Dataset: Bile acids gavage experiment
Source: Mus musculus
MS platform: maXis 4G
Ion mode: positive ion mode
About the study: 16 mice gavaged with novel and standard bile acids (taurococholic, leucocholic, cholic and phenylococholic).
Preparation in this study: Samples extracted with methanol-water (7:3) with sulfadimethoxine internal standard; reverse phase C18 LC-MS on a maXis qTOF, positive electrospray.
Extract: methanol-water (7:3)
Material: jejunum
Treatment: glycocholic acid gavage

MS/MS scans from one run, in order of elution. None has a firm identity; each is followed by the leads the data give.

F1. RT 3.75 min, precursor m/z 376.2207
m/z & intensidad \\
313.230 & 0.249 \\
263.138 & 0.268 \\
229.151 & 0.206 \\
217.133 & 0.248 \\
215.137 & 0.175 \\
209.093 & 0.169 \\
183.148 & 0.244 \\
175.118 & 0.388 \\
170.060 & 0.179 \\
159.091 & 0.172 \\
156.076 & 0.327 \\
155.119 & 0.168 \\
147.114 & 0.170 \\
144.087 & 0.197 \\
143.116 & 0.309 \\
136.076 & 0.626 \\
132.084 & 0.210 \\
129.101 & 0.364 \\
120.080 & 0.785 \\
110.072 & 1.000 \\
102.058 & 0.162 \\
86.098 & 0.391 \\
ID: Best ion formula, uncertain: C20H30N3O4+. A better scan would help confirm this.
Possible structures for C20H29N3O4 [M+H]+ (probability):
- Leu-Phe-Pro, CC(C)CC(N)C(=O)NC(Cc1ccccc1)C(=O)N1CCCC1C(=O)O (17%)
- Ile-Phe-Pro, CCC(C)C(N)C(=O)NC(Cc1ccccc1)C(=O)N1CCCC1C(=O)O (9%)
- Leu-Pro-Phe, CC(C)CC(N)C(=O)N1CCCC1C(=O)NC(Cc1ccccc1)C(=O)O (7%)
- Ile-Pro-Phe, CCC(C)C(N)C(=O)N1CCCC1C(=O)NC(Cc1ccccc1)C(=O)O (4%)
- Phe-Leu-Pro, CC(C)CC(NC(=O)C(N)Cc1ccccc1)C(=O)N1CCCC1C(=O)O (4%)
- none of these (59%)
Annotated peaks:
- m/z 110.072 C5H8N3+
- m/z 120.080 C8H10N+
- m/z 136.076 C8H10NO+
- m/z 170.060 C11H8NO+
- m/z 209.093 C10H13N2O3+
- m/z 217.133 C13H17N2O+
- m/z 263.138 C14H19N2O3+

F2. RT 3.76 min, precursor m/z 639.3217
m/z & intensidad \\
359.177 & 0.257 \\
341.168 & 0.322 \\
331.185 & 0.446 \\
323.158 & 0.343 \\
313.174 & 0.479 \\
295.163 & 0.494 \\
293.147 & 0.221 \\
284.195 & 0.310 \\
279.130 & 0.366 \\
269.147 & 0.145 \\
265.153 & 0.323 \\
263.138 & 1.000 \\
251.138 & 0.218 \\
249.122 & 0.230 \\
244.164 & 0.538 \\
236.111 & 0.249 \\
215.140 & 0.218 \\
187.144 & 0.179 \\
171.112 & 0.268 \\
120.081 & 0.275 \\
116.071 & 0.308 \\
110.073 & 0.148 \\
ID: Best ion formula, uncertain: C30H47N4O11+.
Possible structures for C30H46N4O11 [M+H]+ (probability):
- CC(C)CC(NC(=O)C(NCC(=O)C(O)C(O)C(O)CO)C(C)O)C(=O)NC(Cc1ccccc1)C(=O)N1CCCC1C(=O)O (in silico) (14%)
- none of these (86%)
Annotated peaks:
- m/z 116.071 C5H10NO2+
- m/z 120.081 C8H10N+
- m/z 171.112 C8H15N2O2+
- m/z 187.144 C9H19N2O2+
- m/z 215.140 C10H19N2O3+
- m/z 249.122 C13H17N2O3+
- m/z 251.138 C13H19N2O3+
- m/z 263.138 C14H19N2O3+
- m/z 279.130 C9H19N4O6+
- m/z 284.195 C14H26N3O3+
- m/z 293.147 C10H21N4O6+
- m/z 331.185 C15H27N2O6+
- m/z 359.177 C11H27N4O9+

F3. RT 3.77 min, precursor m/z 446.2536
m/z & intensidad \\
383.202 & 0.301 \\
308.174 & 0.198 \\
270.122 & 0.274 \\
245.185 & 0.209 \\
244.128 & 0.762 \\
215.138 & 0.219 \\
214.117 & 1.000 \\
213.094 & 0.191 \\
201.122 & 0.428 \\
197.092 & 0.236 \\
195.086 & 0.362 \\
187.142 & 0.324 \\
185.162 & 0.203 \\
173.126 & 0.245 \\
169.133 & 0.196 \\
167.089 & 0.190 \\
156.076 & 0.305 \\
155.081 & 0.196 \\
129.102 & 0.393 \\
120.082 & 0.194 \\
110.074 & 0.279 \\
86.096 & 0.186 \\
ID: Small ions: 156.076 C6H10N3O2+, 86.096 C5H12N+. Commonly read as 86.096 (leucine or isoleucine immonium), though other structures fit.

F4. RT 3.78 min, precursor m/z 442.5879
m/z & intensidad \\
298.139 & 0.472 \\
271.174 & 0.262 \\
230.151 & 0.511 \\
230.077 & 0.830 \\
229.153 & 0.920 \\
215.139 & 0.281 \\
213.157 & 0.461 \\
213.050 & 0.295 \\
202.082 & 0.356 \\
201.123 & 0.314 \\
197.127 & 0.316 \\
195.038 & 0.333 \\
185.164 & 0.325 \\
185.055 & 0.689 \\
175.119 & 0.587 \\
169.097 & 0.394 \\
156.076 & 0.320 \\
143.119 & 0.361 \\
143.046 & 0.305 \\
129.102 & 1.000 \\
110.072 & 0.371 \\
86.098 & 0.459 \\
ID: Small ions: 156.076 C6H10N3O2+.

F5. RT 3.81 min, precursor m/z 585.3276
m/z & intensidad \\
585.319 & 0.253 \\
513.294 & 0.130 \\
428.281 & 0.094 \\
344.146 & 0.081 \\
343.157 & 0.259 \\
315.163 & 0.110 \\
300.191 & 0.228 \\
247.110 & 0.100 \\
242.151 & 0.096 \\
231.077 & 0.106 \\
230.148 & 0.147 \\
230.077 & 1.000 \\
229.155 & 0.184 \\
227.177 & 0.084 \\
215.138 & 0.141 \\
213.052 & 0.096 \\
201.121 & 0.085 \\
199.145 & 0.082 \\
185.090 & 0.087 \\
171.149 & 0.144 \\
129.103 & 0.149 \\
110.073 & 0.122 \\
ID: Small ions: 129.103 C6H13N2O+.

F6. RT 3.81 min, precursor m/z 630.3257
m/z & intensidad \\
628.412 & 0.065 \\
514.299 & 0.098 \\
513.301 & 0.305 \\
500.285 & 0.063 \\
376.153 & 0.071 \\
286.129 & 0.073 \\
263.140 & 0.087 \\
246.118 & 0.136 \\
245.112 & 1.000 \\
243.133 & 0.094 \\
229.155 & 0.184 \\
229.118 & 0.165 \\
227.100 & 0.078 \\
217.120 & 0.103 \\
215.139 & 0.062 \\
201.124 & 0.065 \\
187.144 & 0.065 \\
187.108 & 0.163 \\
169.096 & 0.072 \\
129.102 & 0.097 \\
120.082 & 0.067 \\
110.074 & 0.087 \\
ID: Best ion formula, uncertain: C33H45N5NaO6+. A better scan would help confirm this.
Annotated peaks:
- m/z 120.082 C8H10N+
- m/z 129.102 C6H13N2O+
- m/z 169.096 C6H14N2NaO2+
- m/z 187.108 C8H15N2O3+
- m/z 187.144 C9H19N2O2+
- m/z 201.124 C9H17N2O3+
- m/z 215.139 C10H19N2O3+
- m/z 217.120 C12H18NaO2+
- m/z 227.100 C8H16N2NaO4+
- m/z 229.118 C10H17N2O4+
- m/z 229.155 C11H21N2O3+
- m/z 243.133 C11H19N2O4+
- m/z 514.299 C25H41N5NaO5+

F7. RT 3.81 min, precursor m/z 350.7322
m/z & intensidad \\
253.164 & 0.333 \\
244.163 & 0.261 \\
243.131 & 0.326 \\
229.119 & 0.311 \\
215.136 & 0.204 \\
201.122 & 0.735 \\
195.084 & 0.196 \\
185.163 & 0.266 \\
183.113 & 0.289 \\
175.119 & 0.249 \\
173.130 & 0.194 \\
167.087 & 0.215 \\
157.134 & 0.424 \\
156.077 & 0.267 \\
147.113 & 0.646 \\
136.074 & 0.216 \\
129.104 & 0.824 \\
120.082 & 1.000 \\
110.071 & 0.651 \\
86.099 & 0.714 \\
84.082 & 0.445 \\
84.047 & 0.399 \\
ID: Small ions: 147.113 C6H15N2O2+.

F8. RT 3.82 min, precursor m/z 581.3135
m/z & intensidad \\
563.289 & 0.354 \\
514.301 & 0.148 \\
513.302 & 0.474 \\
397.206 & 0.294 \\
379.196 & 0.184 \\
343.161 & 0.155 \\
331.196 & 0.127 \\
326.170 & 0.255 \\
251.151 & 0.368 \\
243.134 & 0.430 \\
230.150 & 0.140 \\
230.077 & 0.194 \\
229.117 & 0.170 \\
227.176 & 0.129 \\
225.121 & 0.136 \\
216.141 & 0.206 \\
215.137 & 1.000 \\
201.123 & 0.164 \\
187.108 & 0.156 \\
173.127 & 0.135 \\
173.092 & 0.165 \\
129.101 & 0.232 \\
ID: Small ions: 173.092 C7H13N2O3+.

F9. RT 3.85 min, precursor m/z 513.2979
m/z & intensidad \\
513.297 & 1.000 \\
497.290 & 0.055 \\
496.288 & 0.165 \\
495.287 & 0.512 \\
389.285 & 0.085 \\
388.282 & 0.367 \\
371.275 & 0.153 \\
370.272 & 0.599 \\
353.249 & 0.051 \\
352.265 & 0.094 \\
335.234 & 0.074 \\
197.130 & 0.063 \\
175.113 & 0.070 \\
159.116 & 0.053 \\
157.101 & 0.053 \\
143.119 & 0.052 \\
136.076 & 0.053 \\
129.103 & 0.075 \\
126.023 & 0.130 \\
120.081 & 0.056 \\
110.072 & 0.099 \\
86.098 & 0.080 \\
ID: Best ion formula, uncertain: C26H45N2O6S+.
Annotated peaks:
- m/z 120.081 C8H10N+
- m/z 129.103 C6H13N2O+
- m/z 136.076 C8H10NO+
- m/z 143.119 C7H15N2O+
- m/z 157.101 C12H13+
- m/z 335.234 C19H31N2O3+
- m/z 352.265 C24H34NO+
- m/z 495.287 C26H43N2O5S+
- m/z 513.297 C26H45N2O6S+ precursor

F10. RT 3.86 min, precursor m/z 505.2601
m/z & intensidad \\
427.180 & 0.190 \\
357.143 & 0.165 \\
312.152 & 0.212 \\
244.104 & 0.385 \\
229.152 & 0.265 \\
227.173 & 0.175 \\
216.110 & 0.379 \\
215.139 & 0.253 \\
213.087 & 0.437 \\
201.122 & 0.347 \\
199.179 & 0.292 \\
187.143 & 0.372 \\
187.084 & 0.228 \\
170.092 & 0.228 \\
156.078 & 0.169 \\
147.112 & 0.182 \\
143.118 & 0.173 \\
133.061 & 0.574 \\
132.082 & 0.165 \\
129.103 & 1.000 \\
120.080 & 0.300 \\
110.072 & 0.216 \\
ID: Small ions: 147.112 C6H15N2O2+, 143.118 C7H15N2O+, 129.103 C6H13N2O+, 120.080 C8H10N+. Commonly read as 120.080 (phenylalanine immonium), though other structures fit.

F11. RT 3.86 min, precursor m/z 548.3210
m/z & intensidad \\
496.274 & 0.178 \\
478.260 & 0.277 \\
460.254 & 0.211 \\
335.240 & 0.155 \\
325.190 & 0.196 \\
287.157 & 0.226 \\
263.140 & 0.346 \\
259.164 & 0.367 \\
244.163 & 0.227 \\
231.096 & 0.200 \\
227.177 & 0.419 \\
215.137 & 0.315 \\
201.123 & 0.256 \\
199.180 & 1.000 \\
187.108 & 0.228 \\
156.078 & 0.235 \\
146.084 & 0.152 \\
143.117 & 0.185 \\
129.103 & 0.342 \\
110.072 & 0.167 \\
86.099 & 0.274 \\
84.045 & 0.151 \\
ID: Best ion formula, uncertain: C27H50NO8S+. The call may need more than this one scan. Much of the strong signal is not assigned to this ion.

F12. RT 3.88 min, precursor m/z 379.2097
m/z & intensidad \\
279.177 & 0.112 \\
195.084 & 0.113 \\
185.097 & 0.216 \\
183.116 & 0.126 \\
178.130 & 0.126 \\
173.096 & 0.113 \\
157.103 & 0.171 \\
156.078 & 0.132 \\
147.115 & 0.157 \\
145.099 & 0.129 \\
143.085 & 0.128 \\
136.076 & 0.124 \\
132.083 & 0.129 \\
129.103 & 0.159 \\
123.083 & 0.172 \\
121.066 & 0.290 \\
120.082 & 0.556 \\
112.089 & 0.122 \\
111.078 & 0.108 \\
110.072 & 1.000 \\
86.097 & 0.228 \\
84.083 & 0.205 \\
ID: Small ions: 143.085 C11H11+, 136.076 C8H10NO+, 86.097 C5H12N+. Commonly read as 86.097 (leucine or isoleucine immonium), though other structures fit.

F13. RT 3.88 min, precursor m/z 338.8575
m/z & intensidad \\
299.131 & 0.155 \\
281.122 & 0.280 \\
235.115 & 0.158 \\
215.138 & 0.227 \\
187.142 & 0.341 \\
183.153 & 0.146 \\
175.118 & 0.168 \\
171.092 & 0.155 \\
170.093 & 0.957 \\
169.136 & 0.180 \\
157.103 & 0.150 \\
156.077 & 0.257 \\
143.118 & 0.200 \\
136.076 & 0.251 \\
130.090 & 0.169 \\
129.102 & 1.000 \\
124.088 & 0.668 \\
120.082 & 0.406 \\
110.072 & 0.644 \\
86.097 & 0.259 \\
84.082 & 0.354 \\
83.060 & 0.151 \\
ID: Small ions: 120.082 C8H10N+, 86.097 C5H12N+, 83.060 C4H7N2+. Commonly read as 120.082 (phenylalanine immonium), 86.097 (leucine or isoleucine immonium), though other structures fit.

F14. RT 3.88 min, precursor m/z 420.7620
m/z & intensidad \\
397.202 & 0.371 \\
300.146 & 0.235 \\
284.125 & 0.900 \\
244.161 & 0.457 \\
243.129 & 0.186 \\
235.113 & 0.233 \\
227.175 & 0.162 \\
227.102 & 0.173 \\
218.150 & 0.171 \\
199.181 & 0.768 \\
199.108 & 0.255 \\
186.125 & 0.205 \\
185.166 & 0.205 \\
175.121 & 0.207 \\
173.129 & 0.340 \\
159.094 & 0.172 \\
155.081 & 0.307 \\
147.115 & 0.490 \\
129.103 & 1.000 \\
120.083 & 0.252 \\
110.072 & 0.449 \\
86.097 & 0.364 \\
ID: Small ions: 129.103 C6H13N2O+, 86.097 C5H12N+. Commonly read as 86.097 (leucine or isoleucine immonium), though other structures fit.

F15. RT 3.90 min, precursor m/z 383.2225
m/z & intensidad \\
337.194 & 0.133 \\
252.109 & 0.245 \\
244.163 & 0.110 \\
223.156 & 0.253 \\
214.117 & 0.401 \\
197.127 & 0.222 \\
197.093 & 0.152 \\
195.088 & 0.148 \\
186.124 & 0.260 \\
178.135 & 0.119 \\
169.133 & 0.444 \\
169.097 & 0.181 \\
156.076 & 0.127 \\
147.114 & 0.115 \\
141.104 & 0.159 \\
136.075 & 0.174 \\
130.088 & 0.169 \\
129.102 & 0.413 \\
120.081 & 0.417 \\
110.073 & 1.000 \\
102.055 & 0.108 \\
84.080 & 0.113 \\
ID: Small ions: 156.076 C6H10N3O2+, 120.081 C8H10N+, 102.055 C4H8NO2+, 84.080 C5H10N+. Commonly read as 120.081 (phenylalanine immonium), though other structures fit.

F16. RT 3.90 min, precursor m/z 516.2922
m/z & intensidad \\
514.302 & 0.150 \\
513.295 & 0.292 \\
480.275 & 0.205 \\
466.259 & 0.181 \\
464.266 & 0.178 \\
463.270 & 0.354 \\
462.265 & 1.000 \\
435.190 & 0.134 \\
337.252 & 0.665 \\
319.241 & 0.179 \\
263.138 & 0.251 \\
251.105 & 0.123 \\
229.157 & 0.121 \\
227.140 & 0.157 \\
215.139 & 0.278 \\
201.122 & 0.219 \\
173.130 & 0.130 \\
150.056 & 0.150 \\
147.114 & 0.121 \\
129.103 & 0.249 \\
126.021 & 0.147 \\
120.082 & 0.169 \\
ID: Best ion formula, uncertain: C29H42NO7+.
Annotated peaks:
- m/z 150.056 C8H8NO2+
- m/z 319.241 C24H31+
- m/z 337.252 C24H33O+
- m/z 462.265 C29H36NO4+
- m/z 464.266 C25H38NO7+
- m/z 466.259 C28H36NO5+
- m/z 480.275 C29H38NO5+

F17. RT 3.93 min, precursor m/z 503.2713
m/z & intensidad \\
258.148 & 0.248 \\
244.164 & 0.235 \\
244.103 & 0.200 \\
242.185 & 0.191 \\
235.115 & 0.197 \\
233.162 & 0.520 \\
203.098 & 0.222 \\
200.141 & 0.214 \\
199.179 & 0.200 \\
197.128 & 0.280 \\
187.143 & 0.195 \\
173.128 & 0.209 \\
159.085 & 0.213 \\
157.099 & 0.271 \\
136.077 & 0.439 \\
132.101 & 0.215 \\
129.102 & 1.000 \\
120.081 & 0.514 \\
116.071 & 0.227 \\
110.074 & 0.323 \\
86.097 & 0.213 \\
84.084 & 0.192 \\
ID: Small ions: 120.081 C8H10N+, 116.071 C5H10NO2+, 86.097 C5H12N+. Commonly read as 120.081 (phenylalanine immonium), 86.097 (leucine or isoleucine immonium), though other structures fit.

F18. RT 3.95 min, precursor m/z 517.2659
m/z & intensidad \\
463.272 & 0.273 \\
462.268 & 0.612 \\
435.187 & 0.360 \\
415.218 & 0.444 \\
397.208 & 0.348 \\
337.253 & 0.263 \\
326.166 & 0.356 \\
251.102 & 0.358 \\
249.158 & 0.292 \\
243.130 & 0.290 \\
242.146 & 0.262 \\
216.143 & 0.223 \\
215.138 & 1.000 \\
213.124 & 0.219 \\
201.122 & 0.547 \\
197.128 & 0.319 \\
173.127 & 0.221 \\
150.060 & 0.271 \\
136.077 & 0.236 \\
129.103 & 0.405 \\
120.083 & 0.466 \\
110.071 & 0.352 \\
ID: Small ions: 129.103 C6H13N2O+, 110.071 C5H8N3+. Commonly read as 110.071 (histidine immonium), though other structures fit.

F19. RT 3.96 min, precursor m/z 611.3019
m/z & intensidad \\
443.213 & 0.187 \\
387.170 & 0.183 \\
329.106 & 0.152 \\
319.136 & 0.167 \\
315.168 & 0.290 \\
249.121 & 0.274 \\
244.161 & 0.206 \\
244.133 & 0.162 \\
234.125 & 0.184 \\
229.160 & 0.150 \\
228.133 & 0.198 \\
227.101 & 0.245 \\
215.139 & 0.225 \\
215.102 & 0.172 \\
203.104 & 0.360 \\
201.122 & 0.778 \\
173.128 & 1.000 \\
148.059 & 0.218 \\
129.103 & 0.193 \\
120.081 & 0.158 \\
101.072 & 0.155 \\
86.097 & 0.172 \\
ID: Small ions: 129.103 C6H13N2O+, 120.081 C8H10N+, 86.097 C5H12N+. Commonly read as 120.081 (phenylalanine immonium), 86.097 (leucine or isoleucine immonium), though other structures fit.

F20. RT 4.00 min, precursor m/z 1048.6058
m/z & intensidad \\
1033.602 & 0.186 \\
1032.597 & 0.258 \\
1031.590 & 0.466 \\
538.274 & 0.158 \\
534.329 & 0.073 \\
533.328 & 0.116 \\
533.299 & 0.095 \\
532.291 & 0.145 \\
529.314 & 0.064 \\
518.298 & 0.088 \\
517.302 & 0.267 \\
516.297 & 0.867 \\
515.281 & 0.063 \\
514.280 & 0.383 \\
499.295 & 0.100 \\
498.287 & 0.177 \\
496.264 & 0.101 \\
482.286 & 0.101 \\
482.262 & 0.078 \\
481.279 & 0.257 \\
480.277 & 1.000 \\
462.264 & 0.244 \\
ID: Best ion formula, uncertain: C52H94N3O14S2+. This ion alone may not settle the call.
Annotated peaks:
- m/z 1031.590 C52H91N2O14S2+
- m/z 1032.597 C52H92N2O14S2+•

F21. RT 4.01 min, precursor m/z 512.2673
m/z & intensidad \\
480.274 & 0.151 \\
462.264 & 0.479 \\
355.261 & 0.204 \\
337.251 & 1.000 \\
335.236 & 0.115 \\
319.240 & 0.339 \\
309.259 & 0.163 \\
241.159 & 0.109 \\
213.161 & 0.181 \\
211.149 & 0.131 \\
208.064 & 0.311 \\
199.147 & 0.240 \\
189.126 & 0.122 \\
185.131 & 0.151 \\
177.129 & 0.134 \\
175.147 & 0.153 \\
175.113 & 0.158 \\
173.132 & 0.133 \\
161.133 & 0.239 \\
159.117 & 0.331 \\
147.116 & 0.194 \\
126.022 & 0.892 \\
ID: Best ion formula, uncertain: C26H42NO7S+.
Annotated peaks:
- m/z 126.022 C2H8NO3S+
- m/z 147.116 C11H15+
- m/z 159.117 C12H15+
- m/z 161.133 C12H17+
- m/z 173.132 C13H17+
- m/z 175.113 C12H15O+
- m/z 199.147 C15H19+
- m/z 208.064 C7H14NO4S+
- m/z 211.149 C16H19+
- m/z 241.159 C17H21O+
- m/z 309.259 C23H33+
- m/z 335.236 C24H31O+
- m/z 337.251 C24H33O+
- m/z 355.261 C24H35O2+

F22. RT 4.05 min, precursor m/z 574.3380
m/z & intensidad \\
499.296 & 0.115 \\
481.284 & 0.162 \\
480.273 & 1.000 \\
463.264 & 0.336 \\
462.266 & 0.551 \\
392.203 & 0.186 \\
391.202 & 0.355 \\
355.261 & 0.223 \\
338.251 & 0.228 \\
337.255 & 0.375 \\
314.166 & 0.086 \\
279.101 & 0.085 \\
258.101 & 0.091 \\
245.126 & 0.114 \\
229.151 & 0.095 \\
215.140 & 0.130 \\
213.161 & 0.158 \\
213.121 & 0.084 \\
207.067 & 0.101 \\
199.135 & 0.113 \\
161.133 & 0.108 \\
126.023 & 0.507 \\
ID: Best ion formula, uncertain: C29H52NO8S+. Class: Steroids and steroid derivatives.
Annotated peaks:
- m/z 161.133 C12H17+
- m/z 199.135 C14H17N+•
- m/z 207.067 C14H9NO+•
- m/z 258.101 C8H20NO6S+
- m/z 279.101 C18H15O3+
- m/z 337.255 C21H37OS+
- m/z 338.251 C20H36NOS+
- m/z 462.266 C26H40NO4S+
- m/z 481.284 C23H45O8S+
- m/z 499.296 C26H45NO6S+•
